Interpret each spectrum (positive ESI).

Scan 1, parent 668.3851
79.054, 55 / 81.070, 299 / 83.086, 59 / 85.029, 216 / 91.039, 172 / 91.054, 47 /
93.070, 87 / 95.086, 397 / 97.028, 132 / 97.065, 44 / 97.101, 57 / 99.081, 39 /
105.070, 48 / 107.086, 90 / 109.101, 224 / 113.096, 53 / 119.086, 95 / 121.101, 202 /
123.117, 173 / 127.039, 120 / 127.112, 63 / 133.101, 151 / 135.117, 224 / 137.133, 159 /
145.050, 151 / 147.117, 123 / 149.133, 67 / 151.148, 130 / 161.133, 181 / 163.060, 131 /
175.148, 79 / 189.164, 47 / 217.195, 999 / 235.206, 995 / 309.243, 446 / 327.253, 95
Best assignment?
Tentative composition C31H58NO14+. RT 9.5 min.
Peak assignments: 79.054 C6H7+ | 81.070 C6H9+ | 83.086 C6H11+ | 85.029 C4H5O2+ | 91.039 C3H7O3+ | 91.054 C7H7+ | 93.070 C7H9+ | 95.086 C7H11+ | 97.028 C5H5O2+ | 97.065 C6H9O+ | 97.101 C7H13+ | 105.070 C8H9+ | 107.086 C8H11+ | 109.101 C8H13+ | 113.096 C7H13O+ | 119.086 C9H11+ | 123.117 C9H15+ | 127.039 C6H7O3+ | 127.112 C8H15O+ | 133.101 C10H13+ | 135.117 C10H15+ | 137.133 C10H17+ | 145.050 C6H9O4+ | 147.117 C11H15+ | 149.133 C11H17+ | 151.148 C11H19+ | 161.133 C12H17+ | 163.060 C6H11O5+ | 175.148 C13H19+ | 189.164 C14H21+ | 217.195 C16H25+ | 235.206 C16H27O+ | 309.243 C19H33O3+ | 327.253 C19H35O4+

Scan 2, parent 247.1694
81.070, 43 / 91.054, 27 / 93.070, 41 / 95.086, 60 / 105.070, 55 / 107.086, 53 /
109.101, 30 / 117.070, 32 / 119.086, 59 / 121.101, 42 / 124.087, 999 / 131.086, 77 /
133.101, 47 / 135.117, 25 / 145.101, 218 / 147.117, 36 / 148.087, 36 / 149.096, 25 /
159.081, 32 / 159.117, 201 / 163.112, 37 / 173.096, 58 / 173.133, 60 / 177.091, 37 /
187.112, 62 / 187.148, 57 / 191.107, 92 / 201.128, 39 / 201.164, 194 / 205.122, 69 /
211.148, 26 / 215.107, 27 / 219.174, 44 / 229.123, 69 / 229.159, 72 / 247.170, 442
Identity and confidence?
Composition C16H23O2+; not identified further. A better scan would help confirm this. RT 9.6 min.

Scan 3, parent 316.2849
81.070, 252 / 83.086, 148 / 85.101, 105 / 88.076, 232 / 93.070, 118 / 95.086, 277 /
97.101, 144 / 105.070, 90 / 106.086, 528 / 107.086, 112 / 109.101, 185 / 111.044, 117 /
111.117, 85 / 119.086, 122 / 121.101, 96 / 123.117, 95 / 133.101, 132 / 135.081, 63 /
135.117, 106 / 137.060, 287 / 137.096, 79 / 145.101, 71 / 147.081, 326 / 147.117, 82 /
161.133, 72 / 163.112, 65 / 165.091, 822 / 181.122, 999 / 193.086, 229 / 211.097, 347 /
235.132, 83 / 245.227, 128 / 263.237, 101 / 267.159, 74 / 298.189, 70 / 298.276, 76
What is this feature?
Tentative composition C18H38NO3+. RT 9.6 min.

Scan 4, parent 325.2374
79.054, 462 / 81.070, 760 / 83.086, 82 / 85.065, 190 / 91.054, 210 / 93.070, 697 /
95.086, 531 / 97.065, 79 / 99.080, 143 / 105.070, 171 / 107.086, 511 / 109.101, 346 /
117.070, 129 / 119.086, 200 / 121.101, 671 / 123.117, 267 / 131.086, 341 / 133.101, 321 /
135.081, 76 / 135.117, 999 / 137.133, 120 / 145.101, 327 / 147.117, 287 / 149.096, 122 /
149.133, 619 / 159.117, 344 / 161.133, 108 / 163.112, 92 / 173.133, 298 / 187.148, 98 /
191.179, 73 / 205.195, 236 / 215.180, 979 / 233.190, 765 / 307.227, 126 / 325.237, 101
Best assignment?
Likely the lipid MG 16:3 (C19H32O4, [M+H]+). RT 9.6 min.
Peak assignments: 79.054 C6H7+ | 81.070 C6H9+ | 83.086 C6H11+ | 85.065 C5H9O+ | 91.054 C7H7+ | 93.070 C7H9+ | 95.086 C7H11+ | 97.065 C6H9O+ | 99.080 C6H11O+ | 105.070 C8H9+ | 107.086 C8H11+ | 109.101 C8H13+ | 117.070 C9H9+ | 119.086 C9H11+ | 123.117 C9H15+ | 131.086 C10H11+ | 133.101 C10H13+ | 135.081 C9H11O+ | 135.117 C10H15+ | 137.133 C10H17+ | 145.101 C11H13+ | 147.117 C11H15+ | 149.096 C10H13O+ | 149.133 C11H17+ | 159.117 C12H15+ | 161.133 C12H17+ | 163.112 C11H15O+ | 173.133 C13H17+ | 191.179 C14H23+ | 205.195 C15H25+ | 215.180 C16H23+ | 233.190 C16H25O+ | 307.227 C19H31O3+ | 325.237 precursor

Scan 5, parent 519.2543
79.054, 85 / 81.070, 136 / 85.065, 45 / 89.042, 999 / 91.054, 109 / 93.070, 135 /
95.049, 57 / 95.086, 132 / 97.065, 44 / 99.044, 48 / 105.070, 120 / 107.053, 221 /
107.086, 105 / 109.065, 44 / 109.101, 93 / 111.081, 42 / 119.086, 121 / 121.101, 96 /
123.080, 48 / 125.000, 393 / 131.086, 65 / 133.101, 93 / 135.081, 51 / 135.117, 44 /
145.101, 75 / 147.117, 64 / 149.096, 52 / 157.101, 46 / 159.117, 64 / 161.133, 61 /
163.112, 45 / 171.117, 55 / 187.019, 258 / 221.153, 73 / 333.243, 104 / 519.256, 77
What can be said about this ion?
Tentative composition C25H44O7PS+. RT 9.6 min.
Peak assignments: 79.054 C6H7+ | 81.070 C6H9+ | 85.065 C5H9O+ | 89.042 C4H9S+ | 91.054 C7H7+ | 93.070 C7H9+ | 95.049 C6H7O+ | 95.086 C7H11+ | 97.065 C6H9O+ | 99.044 C5H7O2+ | 105.070 C8H9+ | 107.053 C4H11OS+ | 107.086 C8H11+ | 109.065 C7H9O+ | 109.101 C8H13+ | 111.081 C7H11O+ | 119.086 C9H11+ | 123.080 C8H11O+ | 125.000 C2H6O4P+ | 131.086 C10H11+ | 133.101 C10H13+ | 135.081 C9H11O+ | 135.117 C10H15+ | 145.101 C11H13+ | 147.117 C11H15+ | 149.096 C10H13O+ | 157.101 C12H13+ | 159.117 C12H15+ | 161.133 C12H17+ | 163.112 C11H15O+ | 171.117 C13H15+ | 221.153 C14H21O2+ | 333.243 C21H33O3+ | 519.256 precursor

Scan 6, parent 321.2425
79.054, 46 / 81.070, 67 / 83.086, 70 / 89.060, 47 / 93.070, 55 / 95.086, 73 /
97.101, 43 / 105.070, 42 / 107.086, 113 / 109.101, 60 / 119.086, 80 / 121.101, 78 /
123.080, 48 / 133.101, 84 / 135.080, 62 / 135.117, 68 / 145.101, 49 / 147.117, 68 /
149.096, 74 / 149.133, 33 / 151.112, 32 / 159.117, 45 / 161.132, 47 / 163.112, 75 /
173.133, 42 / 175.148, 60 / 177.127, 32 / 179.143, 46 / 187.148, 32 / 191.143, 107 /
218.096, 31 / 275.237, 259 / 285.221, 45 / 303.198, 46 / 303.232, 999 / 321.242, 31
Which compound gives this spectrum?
Tentatively 12,15-Epoxy-13,14-dimethyloctadeca-12,14,16-trienoic acid, CC=Cc1oc(CCCCCCCCCCC(=O)O)c(C)c1C or a related isomer (C20H32O3, [M+H]+). RT 9.7 min.
Peak assignments: 79.054 C6H7+ | 81.070 C6H9+ | 83.086 C6H11+ | 93.070 C7H9+ | 95.086 C7H11+ | 97.101 C7H13+ | 105.070 C8H9+ | 107.086 C8H11+ | 109.101 C8H13+ | 119.086 C9H11+ | 123.080 C8H11O+ | 133.101 C10H13+ | 135.080 C9H11O+ | 135.117 C10H15+ | 145.101 C11H13+ | 147.117 C11H15+ | 149.096 C10H13O+ | 159.117 C12H15+ | 161.132 C12H17+ | 163.112 C11H15O+ | 173.133 C13H17+ | 175.148 C13H19+ | 179.143 C12H19O+ | 191.143 C13H19O+ | 275.237 C19H31O+ | 285.221 C20H29O+ | 303.232 C20H31O2+ | 321.242 precursor
Possible structures for C20H32O3 [M+H]+ (probability): 12,15-Epoxy-13,14-dimethyloctadeca-12,14,16-trienoic acid, CC=Cc1oc(CCCCCCCCCCC(=O)O)c(C)c1C: 57% | 6-Oxocativic acid, CC1=CC(=O)C2C(C)(C)CCCC2(C)C1CCC(C)CC(=O)O: 6% | not listed: 37%

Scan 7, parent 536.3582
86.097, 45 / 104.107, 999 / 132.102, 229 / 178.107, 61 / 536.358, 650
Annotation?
Composition C30H50NO7+; not identified further. A better scan would help confirm this. RT 9.7 min.
Peak assignments: 86.097 C5H12N+ | 104.107 C5H14NO+ | 132.102 C6H14NO2+ | 178.107 C7H16NO4+ | 536.358 precursor

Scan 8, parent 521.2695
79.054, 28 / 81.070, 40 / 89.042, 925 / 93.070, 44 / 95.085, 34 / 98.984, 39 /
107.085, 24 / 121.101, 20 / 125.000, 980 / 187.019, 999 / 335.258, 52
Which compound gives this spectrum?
Ranked ion formulas (unconfirmed): C25H46O7PS+ 0.09. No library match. RT 9.8 min.

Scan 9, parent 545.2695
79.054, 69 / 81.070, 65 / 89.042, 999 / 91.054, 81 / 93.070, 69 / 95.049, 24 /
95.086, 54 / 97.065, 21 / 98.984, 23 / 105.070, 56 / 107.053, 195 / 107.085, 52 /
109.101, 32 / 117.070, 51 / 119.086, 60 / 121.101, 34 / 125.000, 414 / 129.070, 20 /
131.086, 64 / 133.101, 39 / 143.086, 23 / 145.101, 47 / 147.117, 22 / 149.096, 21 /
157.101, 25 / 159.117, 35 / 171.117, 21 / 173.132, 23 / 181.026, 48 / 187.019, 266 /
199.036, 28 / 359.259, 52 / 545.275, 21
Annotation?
By mass alone: 131.086 C10H11+, 119.086 C9H11+, 117.070 C9H9+, 107.085 C8H11+, 105.070 C8H9+, 95.086 C7H11+, 93.070 C7H9+, 91.054 C7H7+, 81.070 C6H9+, 79.054 C6H7+. Ranked ion formulas (unconfirmed): C27H46O7PS+ 0.13. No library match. RT 9.9 min.

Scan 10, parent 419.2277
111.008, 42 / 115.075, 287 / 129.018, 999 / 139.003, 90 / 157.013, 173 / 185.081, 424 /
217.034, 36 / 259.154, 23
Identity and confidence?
Tentatively CCCCOC(=O)COC(=O)CC(O)(CC(=O)OCCCC)C(=O)OCCCC or a related isomer (C20H34O9, [M+H]+). Class: Carboxylic acids and derivatives. RT 9.9 min.
Peak assignments: 111.008 C5H3O3+ | 115.075 C6H11O2+ | 129.018 C5H5O4+ | 157.013 C6H5O5+ | 185.081 C9H13O4+

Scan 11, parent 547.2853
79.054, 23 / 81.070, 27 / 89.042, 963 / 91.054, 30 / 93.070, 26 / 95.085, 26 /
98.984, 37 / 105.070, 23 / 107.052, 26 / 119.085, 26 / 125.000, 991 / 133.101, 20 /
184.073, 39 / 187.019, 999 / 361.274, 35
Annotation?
Ranked ion formulas (unconfirmed): C27H48O7PS+ 0.13. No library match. RT 10.0 min.

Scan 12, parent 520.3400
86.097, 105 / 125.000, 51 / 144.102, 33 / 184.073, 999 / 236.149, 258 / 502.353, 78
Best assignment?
C26H51NO7P+; most likely C26H50NO7P as [M+H]+. No structure assigned. Class: Glycerophospholipids. RT 10.0 min.
Peak assignments: 86.097 C5H12N+ | 125.000 C2H6O4P+ | 184.073 C5H15NO4P+

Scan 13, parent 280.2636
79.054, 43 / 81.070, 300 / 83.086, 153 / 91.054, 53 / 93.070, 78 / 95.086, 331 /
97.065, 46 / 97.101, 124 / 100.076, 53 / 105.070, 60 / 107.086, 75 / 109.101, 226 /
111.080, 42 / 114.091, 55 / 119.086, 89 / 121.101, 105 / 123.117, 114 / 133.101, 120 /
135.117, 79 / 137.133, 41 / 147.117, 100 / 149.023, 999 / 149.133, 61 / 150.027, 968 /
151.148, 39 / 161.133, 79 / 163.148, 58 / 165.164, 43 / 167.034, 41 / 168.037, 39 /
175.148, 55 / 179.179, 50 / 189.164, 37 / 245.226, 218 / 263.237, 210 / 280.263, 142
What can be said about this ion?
Tentative composition C18H34NO+. RT 10.2 min.

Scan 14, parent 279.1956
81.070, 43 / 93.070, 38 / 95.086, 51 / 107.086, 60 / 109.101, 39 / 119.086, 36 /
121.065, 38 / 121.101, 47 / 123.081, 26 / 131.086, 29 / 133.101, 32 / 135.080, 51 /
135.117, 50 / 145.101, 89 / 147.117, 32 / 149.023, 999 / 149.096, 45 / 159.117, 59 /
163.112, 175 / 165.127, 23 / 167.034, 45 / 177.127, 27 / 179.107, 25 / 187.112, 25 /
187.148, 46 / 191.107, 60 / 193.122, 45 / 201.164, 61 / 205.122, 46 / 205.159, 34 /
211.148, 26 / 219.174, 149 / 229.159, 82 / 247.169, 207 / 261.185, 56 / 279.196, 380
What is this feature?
Composition C17H27O3+; not identified further. RT 10.2 min.

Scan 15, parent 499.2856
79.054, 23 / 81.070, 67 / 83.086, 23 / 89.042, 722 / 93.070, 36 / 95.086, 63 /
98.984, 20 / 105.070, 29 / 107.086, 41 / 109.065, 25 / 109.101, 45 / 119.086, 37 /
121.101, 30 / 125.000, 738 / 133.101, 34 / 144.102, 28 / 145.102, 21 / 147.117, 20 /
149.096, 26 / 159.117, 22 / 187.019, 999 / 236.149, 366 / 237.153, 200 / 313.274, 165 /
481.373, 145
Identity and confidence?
By mass alone: 95.086 C7H11+, 81.070 C6H9+. Formula: undetermined. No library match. RT 10.2 min.

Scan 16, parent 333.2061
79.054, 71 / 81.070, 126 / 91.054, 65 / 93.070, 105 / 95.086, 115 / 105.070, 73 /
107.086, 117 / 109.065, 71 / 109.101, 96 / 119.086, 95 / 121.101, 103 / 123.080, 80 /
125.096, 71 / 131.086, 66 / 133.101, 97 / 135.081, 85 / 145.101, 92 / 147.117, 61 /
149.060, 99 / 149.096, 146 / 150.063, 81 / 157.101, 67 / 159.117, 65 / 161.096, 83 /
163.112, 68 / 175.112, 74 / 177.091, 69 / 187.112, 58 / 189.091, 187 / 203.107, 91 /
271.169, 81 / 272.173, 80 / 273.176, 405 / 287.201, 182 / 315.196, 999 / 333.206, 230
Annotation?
C20H29O4+; most likely C20H28O4 as [M+H]+. No structure assigned. RT 10.4 min.
Peak assignments: 79.054 C6H7+ | 81.070 C6H9+ | 91.054 C7H7+ | 93.070 C7H9+ | 95.086 C7H11+ | 105.070 C8H9+ | 107.086 C8H11+ | 109.065 C7H9O+ | 109.101 C8H13+ | 119.086 C9H11+ | 123.080 C8H11O+ | 125.096 C8H13O+ | 131.086 C10H11+ | 133.101 C10H13+ | 135.081 C9H11O+ | 145.101 C11H13+ | 147.117 C11H15+ | 149.060 C9H9O2+ | 149.096 C10H13O+ | 157.101 C12H13+ | 159.117 C12H15+ | 161.096 C11H13O+ | 163.112 C11H15O+ | 175.112 C12H15O+ | 177.091 C11H13O2+ | 187.112 C13H15O+ | 189.091 C12H13O2+ | 203.107 C13H15O2+ | 271.169 C18H23O2+ | 287.201 C19H27O2+ | 315.196 C20H27O3+ | 333.206 precursor

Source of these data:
Source given for the study: environmental samples
Acquired on: Q Exactive
Study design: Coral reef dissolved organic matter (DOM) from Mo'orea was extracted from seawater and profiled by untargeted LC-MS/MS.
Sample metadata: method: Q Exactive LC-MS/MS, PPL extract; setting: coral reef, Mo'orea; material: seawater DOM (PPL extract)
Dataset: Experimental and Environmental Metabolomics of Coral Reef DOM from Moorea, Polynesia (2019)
